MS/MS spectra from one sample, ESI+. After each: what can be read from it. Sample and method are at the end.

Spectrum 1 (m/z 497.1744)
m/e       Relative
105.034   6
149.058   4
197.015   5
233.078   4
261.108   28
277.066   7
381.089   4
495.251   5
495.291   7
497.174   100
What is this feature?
Ion C25H30NaO9+, likely [M+Na]+ of C25H30O9; structure open. This scan alone may not settle the call. Confidence 0.85. tR 5.6 min.
Peak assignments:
- 105.034 = C7H5O+
- 233.078 = C11H14NaO4+
- 261.108 = C13H18NaO4+
- 277.066 = C12H14NaO6+
- 497.174 = C25H30NaO9+ (precursor)

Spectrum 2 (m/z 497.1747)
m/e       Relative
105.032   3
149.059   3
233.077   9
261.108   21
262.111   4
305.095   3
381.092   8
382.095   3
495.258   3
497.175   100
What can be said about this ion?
Ion C25H30NaO9+, likely [M+Na]+ of C25H30O9; structure open. Likely class: Benzene and substituted derivatives. This scan alone may not settle the call. Confidence 0.87. tR 5.6 min.
Peak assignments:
- 233.077 = C11H14NaO4+
- 261.108 = C13H18NaO4+
- 381.092 = C19H18NaO7+
- 497.175 = C25H30NaO9+ (precursor)

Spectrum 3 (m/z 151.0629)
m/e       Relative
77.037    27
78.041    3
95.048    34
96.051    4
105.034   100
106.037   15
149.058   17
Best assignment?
Ion C6H7N4O+, likely [M+H]+ of C6H6N4O; structure open. This scan alone may not settle the call. Confidence 0.80. tR 6.0 min.

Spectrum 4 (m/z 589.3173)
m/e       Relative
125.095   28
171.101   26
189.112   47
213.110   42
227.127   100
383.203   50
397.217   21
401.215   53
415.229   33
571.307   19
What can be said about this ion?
Best ion formula, uncertain: C29H49O12+. tR 5.6 min.
Peak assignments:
- 125.095 = C8H13O+
- 171.101 = C9H15O3+
- 189.112 = C9H17O4+
- 213.110 = C11H17O4+
- 227.127 = C12H19O4+
- 383.203 = C20H31O7+
- 401.215 = C20H33O8+
- 415.229 = C21H35O8+
- 571.307 = C29H47O11+ (loss of H2O)

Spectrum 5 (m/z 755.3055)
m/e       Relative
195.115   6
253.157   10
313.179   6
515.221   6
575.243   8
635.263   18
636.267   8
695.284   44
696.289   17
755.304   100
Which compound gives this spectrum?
Best ion formula, uncertain: C34H52NaO17+. Confidence 0.67. tR 5.5 min.
Peak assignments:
- 515.221 = C26H36NaO9+
- 575.243 = C28H40NaO11+
- 695.284 = C32H48NaO15+ (loss of C2H4O2)
- 755.304 = C34H52NaO17+ (precursor)

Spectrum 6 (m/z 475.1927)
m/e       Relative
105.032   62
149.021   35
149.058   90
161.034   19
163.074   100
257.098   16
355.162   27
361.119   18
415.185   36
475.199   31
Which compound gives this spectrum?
Best ion formula, uncertain: C25H31O9+. Another ion of the same compound would help confirm this. Much of the strong signal is not assigned to this ion. tR 5.7 min.

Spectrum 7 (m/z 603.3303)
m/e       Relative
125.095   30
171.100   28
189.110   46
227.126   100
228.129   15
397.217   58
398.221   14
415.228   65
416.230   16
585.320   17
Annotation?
Best ion formula, uncertain: C30H49O12+. The selected precursor is its M+2 isotope peak. tR 5.8 min.

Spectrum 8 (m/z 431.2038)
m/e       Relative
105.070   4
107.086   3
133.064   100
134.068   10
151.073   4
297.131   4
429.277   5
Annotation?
Ion C24H31O7+, likely [M+H]+ of C24H30O7; structure open. Likely class: Benzene and substituted derivatives. Confidence 0.90. tR 5.5 min.
Peak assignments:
- 133.064 = C9H9O+

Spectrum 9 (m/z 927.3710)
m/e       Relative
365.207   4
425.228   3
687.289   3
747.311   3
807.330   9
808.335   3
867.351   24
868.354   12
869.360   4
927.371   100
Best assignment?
Mass differences fit C2H4O2 to 867.351, C6H12O6 to 747.311. tR 5.9 min.

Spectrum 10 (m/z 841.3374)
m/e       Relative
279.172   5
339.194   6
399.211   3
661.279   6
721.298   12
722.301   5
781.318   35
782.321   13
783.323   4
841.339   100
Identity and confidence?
Mass differences fit C2H4O2 to 781.318, C6H12O6 to 661.279. tR 5.7 min.

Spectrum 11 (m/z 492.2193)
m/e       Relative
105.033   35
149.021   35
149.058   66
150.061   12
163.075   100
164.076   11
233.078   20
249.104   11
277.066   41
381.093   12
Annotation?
Best ion formula, uncertain: C25H34NO9+. Another ion of the same compound would help confirm this. tR 5.7 min.

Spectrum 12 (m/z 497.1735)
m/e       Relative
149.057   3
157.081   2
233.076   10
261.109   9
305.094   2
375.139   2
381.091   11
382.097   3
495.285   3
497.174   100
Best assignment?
Ion C25H30NaO9+, likely [M+Na]+ of C25H30O9; structure open. Likely class: Benzene and substituted derivatives. Confidence 0.89. tR 5.6 min.
Peak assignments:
- 149.057 = C7H10NaO2+
- 261.109 = C13H18NaO4+
- 375.139 = C18H24NaO7+
- 381.091 = C19H18NaO7+
- 497.174 = C25H30NaO9+ (precursor)

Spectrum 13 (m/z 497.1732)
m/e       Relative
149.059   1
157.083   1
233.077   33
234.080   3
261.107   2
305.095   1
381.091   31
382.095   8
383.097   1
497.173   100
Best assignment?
Ion C25H30NaO9+, likely [M+Na]+ of C25H30O9; structure open. Likely class: Benzene and substituted derivatives. This scan alone may not settle the call. Confidence 0.85. tR 5.7 min.
Peak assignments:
- 233.077 = C11H14NaO4+
- 381.091 = C19H18NaO7+
- 497.173 = C25H30NaO9+ (precursor)

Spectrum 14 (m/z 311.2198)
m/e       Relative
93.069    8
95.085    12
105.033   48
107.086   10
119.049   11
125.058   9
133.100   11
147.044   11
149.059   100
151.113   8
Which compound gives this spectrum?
Composition C18H31O4+; not identified further. This scan alone may not settle the call. Confidence 0.96. tR 5.5 min.
Peak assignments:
- 93.069 = C7H9+
- 95.085 = C7H11+
- 105.033 = C7H5O+
- 107.086 = C8H11+
- 119.049 = C8H7O+
- 133.100 = C10H13+
- 147.044 = C9H7O2+
- 149.059 = C9H9O2+
- 151.113 = C10H15O+

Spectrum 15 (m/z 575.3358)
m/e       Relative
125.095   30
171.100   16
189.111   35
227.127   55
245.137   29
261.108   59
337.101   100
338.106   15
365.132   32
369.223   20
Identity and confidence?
Best ion formula, uncertain: C29H51O11+. Much of the strong signal is not assigned to this ion. tR 5.8 min.

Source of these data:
Source: Homo sapiens
Mass spectrometer: maXis
Preparation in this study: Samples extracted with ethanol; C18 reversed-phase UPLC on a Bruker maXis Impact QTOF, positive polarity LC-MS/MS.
Method: C18 RP-UPLC maXis Impact positive mode
Material: oral cavity swab
Clinical group: healthy late preterm infant
MassIVE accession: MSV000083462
